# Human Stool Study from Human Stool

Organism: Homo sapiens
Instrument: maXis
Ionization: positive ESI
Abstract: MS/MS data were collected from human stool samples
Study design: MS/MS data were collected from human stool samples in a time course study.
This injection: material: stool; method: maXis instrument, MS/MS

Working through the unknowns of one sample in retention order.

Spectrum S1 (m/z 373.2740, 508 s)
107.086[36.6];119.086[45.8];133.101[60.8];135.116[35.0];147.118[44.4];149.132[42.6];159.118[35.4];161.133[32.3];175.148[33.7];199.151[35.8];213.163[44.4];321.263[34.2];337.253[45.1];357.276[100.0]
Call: The ion is C24H37O3+. Possibly formed in the source. (p = 1.00).
Assigned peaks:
m/z 107.086 C8H11+
m/z 119.086 C9H11+
m/z 133.101 C10H13+
m/z 135.116 C10H15+
m/z 147.118 C11H15+
m/z 149.132 C11H17+
m/z 159.118 C12H15+
m/z 161.133 C12H17+
m/z 175.148 C13H19+ loss of C11H18O3
m/z 199.151 C15H19+ loss of C9H18O3
m/z 213.163 C16H21+ loss of C8H16O3
m/z 337.253 C24H33O+ loss of 2 H2O

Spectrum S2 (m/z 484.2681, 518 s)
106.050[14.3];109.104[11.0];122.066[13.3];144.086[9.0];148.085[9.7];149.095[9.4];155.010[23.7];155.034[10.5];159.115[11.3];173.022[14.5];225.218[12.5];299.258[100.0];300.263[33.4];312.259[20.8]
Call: Likely the lipid LPS 15:0 (C21H42NO9P, [M+H]+). (p = 0.76).
Assigned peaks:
m/z 106.050 C3H8NO3+
m/z 149.095 C10H13O+
m/z 155.010 C3H8O5P+
m/z 155.034 C7H7O4+
m/z 299.258 C18H35O3+ loss of C3H8NO6P

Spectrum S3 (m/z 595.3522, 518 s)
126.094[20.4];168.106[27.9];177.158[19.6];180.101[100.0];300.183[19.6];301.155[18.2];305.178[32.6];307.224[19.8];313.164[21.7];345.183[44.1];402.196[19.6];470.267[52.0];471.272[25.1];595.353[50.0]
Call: No confident match or formula.

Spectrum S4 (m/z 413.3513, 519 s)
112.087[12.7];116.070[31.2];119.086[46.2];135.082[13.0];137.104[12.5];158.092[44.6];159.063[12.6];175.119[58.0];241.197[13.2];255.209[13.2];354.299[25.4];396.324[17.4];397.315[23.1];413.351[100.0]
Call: Ion formula probably C22H45N4O3+. Class: Carboxylic acids and derivatives. (p = 0.63).
Assigned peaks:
m/z 112.087 C5H10N3+
m/z 116.070 C5H10NO2+
m/z 119.086 C9H11+
m/z 135.082 C9H11O+
m/z 158.092 C6H12N3O2+
m/z 175.119 C6H15N4O2+
m/z 354.299 C21H40NO3+ loss of CH5N3
m/z 396.324 C22H42N3O3+ loss of NH3
m/z 397.315 C21H41N4O3+ loss of CH4
m/z 413.351 C22H45N4O3+ (precursor)

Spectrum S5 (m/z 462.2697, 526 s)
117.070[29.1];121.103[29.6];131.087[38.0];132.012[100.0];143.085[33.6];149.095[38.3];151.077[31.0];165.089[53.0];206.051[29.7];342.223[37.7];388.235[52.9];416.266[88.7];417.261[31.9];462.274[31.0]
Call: Losses from the precursor: CH2O2 to 416.266. By mass alone: 121.103 C9H13+.

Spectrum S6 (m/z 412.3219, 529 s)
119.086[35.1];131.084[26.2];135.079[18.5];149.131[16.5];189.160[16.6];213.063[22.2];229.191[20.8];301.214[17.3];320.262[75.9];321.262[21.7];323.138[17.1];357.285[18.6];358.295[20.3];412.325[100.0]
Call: Ion formula probably C27H42NO2+. Some main peaks are unassigned, so the spectrum may be mixed.

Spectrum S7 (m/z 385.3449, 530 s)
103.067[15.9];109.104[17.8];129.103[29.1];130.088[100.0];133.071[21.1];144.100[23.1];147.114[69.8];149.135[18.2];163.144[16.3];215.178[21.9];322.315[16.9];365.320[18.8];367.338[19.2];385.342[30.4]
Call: Tentatively Lys-C16:0, CCCCCCCCCCCCCCCC(=O)NC(CCCCN)C(=O)O or a related isomer (C22H44N2O3, [M+H]+).

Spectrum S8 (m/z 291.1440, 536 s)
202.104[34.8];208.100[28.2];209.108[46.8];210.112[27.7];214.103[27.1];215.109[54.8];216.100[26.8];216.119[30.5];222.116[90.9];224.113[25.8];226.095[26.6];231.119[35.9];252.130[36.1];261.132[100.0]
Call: Losses from the precursor: CH2O to 261.132.

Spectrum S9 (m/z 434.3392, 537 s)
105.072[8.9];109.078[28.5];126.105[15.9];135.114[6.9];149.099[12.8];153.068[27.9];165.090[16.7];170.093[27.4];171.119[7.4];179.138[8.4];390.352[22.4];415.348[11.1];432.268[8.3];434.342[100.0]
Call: Losses from the precursor: CO2 to 390.352.

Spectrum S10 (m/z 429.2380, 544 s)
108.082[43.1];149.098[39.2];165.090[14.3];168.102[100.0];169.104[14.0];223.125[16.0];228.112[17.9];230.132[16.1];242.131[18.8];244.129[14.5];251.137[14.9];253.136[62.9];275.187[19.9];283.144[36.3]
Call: By mass alone: 108.082 C7H10N+.

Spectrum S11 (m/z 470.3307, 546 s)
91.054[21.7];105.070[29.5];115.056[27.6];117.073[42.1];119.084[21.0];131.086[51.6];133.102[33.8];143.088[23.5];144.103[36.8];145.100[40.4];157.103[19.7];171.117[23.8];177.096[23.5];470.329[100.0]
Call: Candidate ion formulas, none certain: C26H48NO4S+ 0.39.

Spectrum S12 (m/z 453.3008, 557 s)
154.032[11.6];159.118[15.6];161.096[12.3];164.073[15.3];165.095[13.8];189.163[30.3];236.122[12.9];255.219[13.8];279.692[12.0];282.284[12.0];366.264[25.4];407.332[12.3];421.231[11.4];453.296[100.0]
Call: Ion formula probably C27H42NaO4+. This ion alone may not settle the call.

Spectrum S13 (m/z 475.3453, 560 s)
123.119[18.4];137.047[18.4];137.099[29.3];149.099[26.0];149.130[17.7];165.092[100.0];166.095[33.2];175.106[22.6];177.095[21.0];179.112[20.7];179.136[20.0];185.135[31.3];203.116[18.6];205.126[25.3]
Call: Ion formula probably C29H47O5+. This scan alone may not settle the call. Some main peaks are unassigned, so the spectrum may be mixed.

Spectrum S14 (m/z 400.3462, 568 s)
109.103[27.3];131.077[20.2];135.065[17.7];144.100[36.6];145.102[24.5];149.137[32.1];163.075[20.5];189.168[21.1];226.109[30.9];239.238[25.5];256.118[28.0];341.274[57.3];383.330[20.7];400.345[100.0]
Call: Losses from the precursor: C3H9N to 341.274. By mass alone: 109.103 C8H13+.

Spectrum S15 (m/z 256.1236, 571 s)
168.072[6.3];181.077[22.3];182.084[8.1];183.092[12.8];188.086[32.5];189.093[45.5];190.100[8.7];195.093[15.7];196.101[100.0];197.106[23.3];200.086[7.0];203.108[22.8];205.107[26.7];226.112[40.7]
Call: Losses from the precursor: CH2O to 226.112, C2H4O2 to 196.101.

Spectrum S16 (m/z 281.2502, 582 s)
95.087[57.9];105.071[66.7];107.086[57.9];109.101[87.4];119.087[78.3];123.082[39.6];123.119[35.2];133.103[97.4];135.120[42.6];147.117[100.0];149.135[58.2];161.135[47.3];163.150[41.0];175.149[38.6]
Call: Ion formula probably C18H33O2+. This scan alone may not settle the call. (p = 0.75).
Assigned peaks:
m/z 95.087 C7H11+ loss of C11H22O2
m/z 105.071 C8H9+ loss of C10H24O2
m/z 107.086 C8H11+ loss of C10H22O2
m/z 109.101 C8H13+ loss of C10H20O2
m/z 119.087 C9H11+ loss of C9H22O2
m/z 123.082 C8H11O+ loss of C10H22O
m/z 133.103 C10H13+ loss of C8H20O2
m/z 147.117 C11H15+ loss of C7H18O2
m/z 163.150 C12H19+ loss of C6H14O2

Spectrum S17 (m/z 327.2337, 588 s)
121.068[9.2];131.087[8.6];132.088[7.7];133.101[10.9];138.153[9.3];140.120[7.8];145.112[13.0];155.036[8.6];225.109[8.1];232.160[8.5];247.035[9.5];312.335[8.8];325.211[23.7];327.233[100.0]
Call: Ion formula probably C22H31O2+. This scan alone may not settle the call.

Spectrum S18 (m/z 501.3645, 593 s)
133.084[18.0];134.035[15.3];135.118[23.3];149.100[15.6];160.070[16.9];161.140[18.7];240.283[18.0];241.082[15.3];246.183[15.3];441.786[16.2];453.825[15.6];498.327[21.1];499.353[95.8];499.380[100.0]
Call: By mass alone: 161.140 C6H17N4O+, 135.118 C10H15+.

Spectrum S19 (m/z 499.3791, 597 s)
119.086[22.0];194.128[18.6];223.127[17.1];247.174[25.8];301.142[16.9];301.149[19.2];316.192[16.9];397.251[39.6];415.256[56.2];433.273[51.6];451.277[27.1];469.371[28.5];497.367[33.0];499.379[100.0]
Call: Losses from the precursor: CH2O to 469.371.

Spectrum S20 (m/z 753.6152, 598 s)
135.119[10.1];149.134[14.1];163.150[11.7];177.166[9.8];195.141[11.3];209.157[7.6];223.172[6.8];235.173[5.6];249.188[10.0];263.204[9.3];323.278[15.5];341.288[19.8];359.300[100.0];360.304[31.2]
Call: By mass alone: 163.150 C12H19+, 149.134 C11H17+.

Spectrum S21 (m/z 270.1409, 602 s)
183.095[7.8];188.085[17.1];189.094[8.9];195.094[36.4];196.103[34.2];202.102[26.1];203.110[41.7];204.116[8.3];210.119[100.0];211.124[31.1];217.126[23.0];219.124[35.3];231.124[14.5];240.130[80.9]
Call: Losses from the precursor: CH2O to 240.130, C2H4O2 to 210.119.

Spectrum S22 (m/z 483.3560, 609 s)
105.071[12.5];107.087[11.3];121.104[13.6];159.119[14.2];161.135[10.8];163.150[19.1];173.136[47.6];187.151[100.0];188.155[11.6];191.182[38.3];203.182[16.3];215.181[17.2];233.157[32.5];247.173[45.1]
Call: By mass alone: 163.150 C12H19+, 107.087 C8H11+.

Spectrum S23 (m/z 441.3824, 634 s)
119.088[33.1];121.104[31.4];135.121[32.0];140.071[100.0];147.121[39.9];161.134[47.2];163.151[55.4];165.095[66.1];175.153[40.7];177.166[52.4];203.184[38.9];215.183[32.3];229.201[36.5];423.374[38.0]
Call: Losses from the precursor: H2O to 423.374.

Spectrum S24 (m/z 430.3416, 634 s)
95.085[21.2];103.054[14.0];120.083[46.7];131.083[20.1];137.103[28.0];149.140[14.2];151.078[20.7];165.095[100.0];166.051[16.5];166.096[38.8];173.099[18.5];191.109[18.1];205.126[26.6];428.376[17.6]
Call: By mass alone: 149.140 C5H17N4O+.

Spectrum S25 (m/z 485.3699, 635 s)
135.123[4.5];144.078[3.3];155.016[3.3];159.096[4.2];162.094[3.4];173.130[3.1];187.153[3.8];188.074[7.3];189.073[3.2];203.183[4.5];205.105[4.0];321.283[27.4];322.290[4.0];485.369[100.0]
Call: No confident match or formula.

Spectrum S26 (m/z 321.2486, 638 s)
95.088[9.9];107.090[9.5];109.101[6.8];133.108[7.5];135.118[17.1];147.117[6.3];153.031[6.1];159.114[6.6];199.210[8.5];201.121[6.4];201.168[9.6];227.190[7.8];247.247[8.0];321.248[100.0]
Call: Losses from the precursor: C2H2O3 to 247.247.

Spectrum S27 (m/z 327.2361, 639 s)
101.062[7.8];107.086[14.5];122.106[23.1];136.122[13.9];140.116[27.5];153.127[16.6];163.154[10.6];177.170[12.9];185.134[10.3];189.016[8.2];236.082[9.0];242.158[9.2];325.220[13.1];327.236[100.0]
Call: By mass alone: 163.154 C6H19N4O+.

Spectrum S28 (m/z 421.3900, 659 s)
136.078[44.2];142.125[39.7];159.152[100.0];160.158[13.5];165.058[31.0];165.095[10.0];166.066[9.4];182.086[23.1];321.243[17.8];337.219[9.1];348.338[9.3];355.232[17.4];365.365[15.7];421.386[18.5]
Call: Not annotated.

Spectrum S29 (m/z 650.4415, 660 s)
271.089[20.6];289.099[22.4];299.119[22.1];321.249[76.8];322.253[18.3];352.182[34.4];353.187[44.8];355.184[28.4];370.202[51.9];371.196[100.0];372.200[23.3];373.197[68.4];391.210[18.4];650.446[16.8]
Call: Candidate ion formulas, none certain: C33H65NO9P+ 0.13.
